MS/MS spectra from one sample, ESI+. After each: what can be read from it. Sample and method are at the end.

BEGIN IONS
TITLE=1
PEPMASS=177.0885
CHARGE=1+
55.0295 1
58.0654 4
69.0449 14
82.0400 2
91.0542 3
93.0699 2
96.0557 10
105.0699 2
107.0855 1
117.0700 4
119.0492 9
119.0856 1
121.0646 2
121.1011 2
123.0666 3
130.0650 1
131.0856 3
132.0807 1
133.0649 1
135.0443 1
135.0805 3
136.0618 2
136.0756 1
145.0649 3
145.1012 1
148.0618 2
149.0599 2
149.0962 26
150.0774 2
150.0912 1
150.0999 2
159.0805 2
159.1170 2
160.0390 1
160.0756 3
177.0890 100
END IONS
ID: Tentative composition C7H9N6+. This scan alone may not settle the call. Eluted at 265 s.

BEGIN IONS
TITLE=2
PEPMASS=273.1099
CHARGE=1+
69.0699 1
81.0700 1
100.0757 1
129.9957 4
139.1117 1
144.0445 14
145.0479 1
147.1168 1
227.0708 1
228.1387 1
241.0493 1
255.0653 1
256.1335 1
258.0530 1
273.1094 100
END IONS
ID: The ion is C14H18NaO4+. Another ion of the same compound would help confirm this. Eluted at 267 s.

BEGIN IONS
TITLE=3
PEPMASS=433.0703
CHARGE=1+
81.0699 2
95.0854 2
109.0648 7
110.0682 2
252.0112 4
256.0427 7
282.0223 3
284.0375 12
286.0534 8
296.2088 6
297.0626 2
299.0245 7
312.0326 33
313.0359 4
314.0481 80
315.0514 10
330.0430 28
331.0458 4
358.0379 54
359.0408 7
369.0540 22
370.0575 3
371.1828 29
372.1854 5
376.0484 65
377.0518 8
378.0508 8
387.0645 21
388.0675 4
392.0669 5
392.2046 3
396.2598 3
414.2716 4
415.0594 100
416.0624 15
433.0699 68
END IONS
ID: Likely iron adduct ion: FeC18H21N2O7+. Eluted at 267 s.

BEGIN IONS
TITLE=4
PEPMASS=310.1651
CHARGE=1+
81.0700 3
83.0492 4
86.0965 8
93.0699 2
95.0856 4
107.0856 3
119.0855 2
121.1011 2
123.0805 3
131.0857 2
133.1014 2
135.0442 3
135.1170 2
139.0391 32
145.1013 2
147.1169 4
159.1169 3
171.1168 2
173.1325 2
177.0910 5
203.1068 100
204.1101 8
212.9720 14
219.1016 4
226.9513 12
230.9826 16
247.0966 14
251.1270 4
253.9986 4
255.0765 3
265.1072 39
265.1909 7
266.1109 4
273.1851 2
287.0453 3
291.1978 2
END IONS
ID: Ion C16H24NO5+, likely [M+NH4]+ of C16H20O5; structure open. Eluted at 268 s.
Fragment ions: 265.1072 = C14H17O5+ loss of C2H7N | 251.1270 = C14H19O4+ loss of C2H5NO | 247.0966 = C14H15O4+ loss of C2H9NO | 203.1068 = C13H15O2+ loss of C3H9NO3 | 177.0910 = C11H13O2+ loss of C5H11NO3 | 139.0391 = C7H7O3+ loss of C9H17NO2 | 83.0492 = C5H7O+

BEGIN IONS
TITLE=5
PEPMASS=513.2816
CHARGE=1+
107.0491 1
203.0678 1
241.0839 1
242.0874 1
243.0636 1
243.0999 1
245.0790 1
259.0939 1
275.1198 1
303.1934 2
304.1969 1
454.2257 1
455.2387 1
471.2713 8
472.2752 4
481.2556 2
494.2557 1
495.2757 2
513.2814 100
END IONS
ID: Tentative composition C28H42NaO7+. Eluted at 268 s.
Fragment ions: 513.2814 = C28H42NaO7+ (precursor) | 481.2556 = C27H38NaO6+ loss of CH4O | 471.2713 = C26H40NaO6+ loss of C2H2O | 303.1934 = C17H28NaO3+ | 259.0939 = C13H16NaO4+ | 245.0790 = C12H14NaO4+ | 243.0999 = C13H16NaO3+ | 243.0636 = C12H12NaO4+ | 241.0839 = C13H14NaO3+ | 203.0678 = C10H12NaO3+ | 107.0491 = C7H7O+

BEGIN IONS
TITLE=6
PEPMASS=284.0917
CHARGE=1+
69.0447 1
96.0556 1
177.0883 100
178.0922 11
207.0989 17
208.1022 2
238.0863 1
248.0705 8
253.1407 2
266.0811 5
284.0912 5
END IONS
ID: The ion is C16H14NO4+. This scan alone may not settle the call. Some main peaks are unassigned, so the spectrum may be mixed. Eluted at 269 s.

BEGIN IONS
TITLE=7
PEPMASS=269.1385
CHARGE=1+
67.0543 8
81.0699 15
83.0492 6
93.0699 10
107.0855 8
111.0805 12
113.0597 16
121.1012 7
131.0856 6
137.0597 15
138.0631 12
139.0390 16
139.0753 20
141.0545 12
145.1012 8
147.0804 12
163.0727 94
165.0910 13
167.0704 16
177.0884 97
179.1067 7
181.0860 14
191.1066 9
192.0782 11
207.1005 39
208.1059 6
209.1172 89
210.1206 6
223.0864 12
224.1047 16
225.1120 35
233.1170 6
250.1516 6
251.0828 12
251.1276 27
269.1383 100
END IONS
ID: Ion C14H21O5+, likely [M+H]+ of C14H20O5; structure open. Eluted at 270 s.
Fragment ions: 269.1383 = C14H21O5+ (precursor) | 251.1276 = C14H19O4+ loss of H2O | 233.1170 = C14H17O3+ loss of 2 H2O | 225.1120 = C12H17O4+ loss of C2H4O | 224.1047 = C12H16O4+• | 209.1172 = C12H17O3+ loss of C2H4O2 | 192.0782 = C11H12O3+• | 191.1066 = C12H15O2+ loss of C2H6O3 | 181.0860 = C10H13O3+ loss of C4H8O2 | 179.1067 = C11H15O2+ loss of C3H6O3 | 167.0704 = C9H11O3+ loss of C5H10O2 | 165.0910 = C10H13O2+ loss of C4H8O3 | 147.0804 = C10H11O+ loss of C4H10O4 | 145.1012 = C11H13+ loss of C3H8O5 | 141.0545 = C7H9O3+ loss of C7H12O2 | 139.0753 = C8H11O2+ loss of C6H10O3 | 139.0390 = C7H7O3+ loss of C7H14O2 | 137.0597 = C8H9O2+ loss of C6H12O3 | 131.0856 = C10H11+ loss of C4H10O5 | 113.0597 = C6H9O2+ loss of C8H12O3 | 111.0805 = C7H11O+ loss of C7H10O4 | 107.0855 = C8H11+ loss of C6H10O5 | 93.0699 = C7H9+ loss of C7H12O5 | 83.0492 = C5H7O+ loss of C9H14O4 | 81.0699 = C6H9+ loss of C8H12O5 | 67.0543 = C5H7+
Ranked candidates for C14H20O5 [M+H]+: COc1cc(C(C)=CC(C)(O)C(C)O)oc(=O)c1C (20%) | COc1cc(C(C)(O)C=C(C)C(C)O)oc(=O)c1C (4%) | something else (76%)

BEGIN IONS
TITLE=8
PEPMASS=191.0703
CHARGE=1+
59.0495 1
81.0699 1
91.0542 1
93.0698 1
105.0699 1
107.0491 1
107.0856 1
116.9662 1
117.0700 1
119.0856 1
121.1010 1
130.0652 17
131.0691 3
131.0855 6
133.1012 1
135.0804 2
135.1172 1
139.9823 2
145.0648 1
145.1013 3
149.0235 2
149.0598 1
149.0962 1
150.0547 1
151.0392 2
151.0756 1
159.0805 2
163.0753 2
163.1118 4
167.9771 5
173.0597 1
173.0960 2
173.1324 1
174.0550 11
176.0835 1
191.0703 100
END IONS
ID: The ion is C11H11O3+. This scan alone may not settle the call. Eluted at 270 s.

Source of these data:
Organism or sample type: Alternaria
Mass spectrometer: Q Exactive
Preparation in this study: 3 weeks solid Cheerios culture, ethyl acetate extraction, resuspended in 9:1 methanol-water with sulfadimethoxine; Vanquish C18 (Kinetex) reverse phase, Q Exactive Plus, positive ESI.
Material: fungal culture extract
Method: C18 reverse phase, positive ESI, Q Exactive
Time: 3 weeks
Extract: ethyl acetate
Study: Chemical and Genetic Fungal Diversity
